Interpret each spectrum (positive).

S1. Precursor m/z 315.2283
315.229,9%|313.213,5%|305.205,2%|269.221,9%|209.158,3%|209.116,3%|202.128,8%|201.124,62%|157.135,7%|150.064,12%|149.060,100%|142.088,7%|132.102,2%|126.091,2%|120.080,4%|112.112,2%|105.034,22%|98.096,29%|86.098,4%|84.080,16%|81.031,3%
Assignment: Best ion formula, uncertain: C16H31N2O4+. (p = 0.77). Retention 2.8 min.
Peaks:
m/z 84.080 C5H10N+
m/z 98.096 C6H12N+
m/z 105.034 C7H5O+
m/z 120.080 C8H10N+ (loss of C8H21NO4)
m/z 149.060 C9H9O2+ (loss of C7H22N2O2)
m/z 201.124 C9H17N2O3+ (loss of C7H14O)
m/z 269.221 C15H29N2O2+ (loss of CH2O2)
m/z 315.229 C16H31N2O4+ (precursor)

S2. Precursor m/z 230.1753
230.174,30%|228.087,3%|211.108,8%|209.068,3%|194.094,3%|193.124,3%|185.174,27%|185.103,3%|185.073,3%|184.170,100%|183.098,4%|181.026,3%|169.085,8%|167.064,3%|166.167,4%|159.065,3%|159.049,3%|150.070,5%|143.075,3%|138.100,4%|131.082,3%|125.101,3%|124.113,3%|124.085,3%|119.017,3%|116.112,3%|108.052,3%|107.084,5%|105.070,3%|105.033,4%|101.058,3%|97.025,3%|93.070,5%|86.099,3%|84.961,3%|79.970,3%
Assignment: Ion C12H24NO3+, likely [M+H]+ of C12H23NO3; structure open. Likely class: Carboxylic acids and derivatives. (p = 0.84). Retention 2.9 min.
Peaks:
m/z 93.070 C7H9+ (loss of C5H15NO3)
m/z 184.170 C11H22NO+ (loss of CH2O2)
m/z 230.174 C12H24NO3+ (precursor)

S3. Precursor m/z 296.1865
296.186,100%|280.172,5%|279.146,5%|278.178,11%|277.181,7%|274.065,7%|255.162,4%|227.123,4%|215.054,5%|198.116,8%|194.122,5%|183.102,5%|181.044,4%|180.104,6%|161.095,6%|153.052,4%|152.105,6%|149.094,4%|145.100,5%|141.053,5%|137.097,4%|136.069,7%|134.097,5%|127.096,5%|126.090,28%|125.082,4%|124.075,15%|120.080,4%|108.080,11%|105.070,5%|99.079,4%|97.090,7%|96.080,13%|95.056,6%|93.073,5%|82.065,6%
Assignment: The ion is C16H26NO4+. This scan alone may not settle the call. Retention 2.9 min.

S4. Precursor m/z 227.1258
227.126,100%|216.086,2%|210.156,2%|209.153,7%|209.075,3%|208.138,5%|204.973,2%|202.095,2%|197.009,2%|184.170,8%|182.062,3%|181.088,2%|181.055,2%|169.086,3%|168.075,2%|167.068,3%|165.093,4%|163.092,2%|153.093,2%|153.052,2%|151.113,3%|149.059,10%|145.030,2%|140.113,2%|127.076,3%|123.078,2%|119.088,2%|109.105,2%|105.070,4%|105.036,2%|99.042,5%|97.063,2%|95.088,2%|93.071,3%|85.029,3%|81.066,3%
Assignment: The ion is C10H20NaO4+. Another ion of the same compound would help confirm this. Retention 2.9 min.

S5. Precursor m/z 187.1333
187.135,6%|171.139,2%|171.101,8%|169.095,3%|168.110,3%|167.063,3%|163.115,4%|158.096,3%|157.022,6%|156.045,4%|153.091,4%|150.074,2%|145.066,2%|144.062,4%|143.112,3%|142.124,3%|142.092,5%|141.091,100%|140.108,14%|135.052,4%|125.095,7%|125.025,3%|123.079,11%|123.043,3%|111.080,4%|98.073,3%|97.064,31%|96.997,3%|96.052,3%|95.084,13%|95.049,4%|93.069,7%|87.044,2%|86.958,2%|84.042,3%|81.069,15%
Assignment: Ion C10H19O3+, likely [M+H]+ of C10H18O3; structure open. (p = 0.89). Retention 2.9 min.
Peaks:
m/z 81.069 C6H9+ (loss of C4H10O3)
m/z 93.069 C7H9+ (loss of C3H10O3)
m/z 95.049 C6H7O+ (loss of C4H12O2)
m/z 95.084 C7H11+ (loss of C3H8O3)
m/z 97.064 C6H9O+ (loss of C4H10O2)
m/z 111.080 C7H11O+ (loss of C3H8O2)
m/z 141.091 C8H13O2+ (loss of C2H6O)
m/z 153.091 C9H13O2+ (loss of CH6O)
m/z 171.101 C9H15O3+ (loss of CH4)
m/z 187.135 C10H19O3+ (precursor)

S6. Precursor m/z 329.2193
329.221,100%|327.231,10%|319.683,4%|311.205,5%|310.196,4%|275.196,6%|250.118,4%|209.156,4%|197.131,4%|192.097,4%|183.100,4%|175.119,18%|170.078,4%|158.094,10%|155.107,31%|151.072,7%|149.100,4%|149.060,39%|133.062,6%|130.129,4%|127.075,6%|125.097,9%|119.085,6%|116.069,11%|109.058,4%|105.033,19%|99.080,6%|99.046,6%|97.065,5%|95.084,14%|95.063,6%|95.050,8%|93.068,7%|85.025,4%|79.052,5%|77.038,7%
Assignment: Formula candidates: C15H29N4O4+ 0.62. The first would be C15H28N4O4 as [M+H]+. Assuming C15H29N4O4+: peaks explained: 275.196 C13H27N2O4+, 192.097 C6H14N3O4+, 175.119 C6H15N4O2+, 155.107 C9H15O2+, 149.060 C9H9O2+, 127.075 C7H11O2+, 119.085 C9H11+, 105.033 C7H5O+, 99.080 C6H11O+, 97.065 C6H9O+, 95.050 C6H7O+, 77.038 C6H5+. Retention 2.9 min.

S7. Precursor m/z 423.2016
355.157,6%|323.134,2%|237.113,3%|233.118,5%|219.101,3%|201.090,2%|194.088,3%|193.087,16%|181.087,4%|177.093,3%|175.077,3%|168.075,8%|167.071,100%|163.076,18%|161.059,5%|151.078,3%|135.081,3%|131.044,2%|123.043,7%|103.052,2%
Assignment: [M+H]+ of C22H30O8; best candidate, uncertain: 5,5'-Dimethoxysecoisolariciresinol, COc1cc(CC(CO)C(CO)Cc2cc(OC)c(O)c(OC)c2)cc(OC)c1O. Likely class: Dibenzylbutane lignans. (p = 0.54). Retention 2.9 min.
Structure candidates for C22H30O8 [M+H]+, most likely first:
5,5'-Dimethoxysecoisolariciresinol, COc1cc(CC(CO)C(CO)Cc2cc(OC)c(O)c(OC)c2)cc(OC)c1O 0.54
COc1cc(CC(O)C(O)CC(O)CCc2cc(OC)c(O)c(OC)c2)ccc1O 0.04
other 0.42
Peaks:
m/z 123.043 C7H7O2+
m/z 161.059 C10H9O2+
m/z 163.076 C10H11O2+
m/z 167.071 C9H11O3+
m/z 193.087 C11H13O3+
m/z 233.118 C14H17O3+ (loss of C8H14O5)

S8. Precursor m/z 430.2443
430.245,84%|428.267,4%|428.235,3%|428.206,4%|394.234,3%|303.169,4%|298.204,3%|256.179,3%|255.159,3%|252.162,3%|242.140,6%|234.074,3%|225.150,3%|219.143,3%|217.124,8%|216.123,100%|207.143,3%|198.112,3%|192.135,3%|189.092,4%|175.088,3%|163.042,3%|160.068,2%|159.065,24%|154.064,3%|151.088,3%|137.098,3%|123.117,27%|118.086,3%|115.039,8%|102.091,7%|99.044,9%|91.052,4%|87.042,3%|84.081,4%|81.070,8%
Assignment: [M+H]+ of C21H35NO8, probably COC(=O)CCC(=O)OCCN1C(C)(C)CC(OC(=O)CCC(=O)OC)CC1(C)C. (p = 0.75). Retention 2.9 min.
Structure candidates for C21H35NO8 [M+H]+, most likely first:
COC(=O)CCC(=O)OCCN1C(C)(C)CC(OC(=O)CCC(=O)OC)CC1(C)C 0.75
other 0.25
Peaks:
m/z 81.070 C6H9+
m/z 84.081 C5H10N+ tetrahydropyridinium (piperidine type)
m/z 99.044 C5H7O2+
m/z 102.091 C5H12NO+
m/z 115.039 C5H7O3+
m/z 123.117 C9H15+
m/z 159.065 C7H11O4+
m/z 189.092 C12H13O2+
m/z 216.123 C10H18NO4+
m/z 242.140 C12H20NO4+ (loss of C9H16O4)
m/z 430.245 C21H36NO8+ (precursor)

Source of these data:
Organism or sample type: Homo sapiens
Acquired on: maXis
Treatment: antibiotic use within <1 month
Material: stool
Extract: 90% EtOH
Clinical group: born by C-section
Data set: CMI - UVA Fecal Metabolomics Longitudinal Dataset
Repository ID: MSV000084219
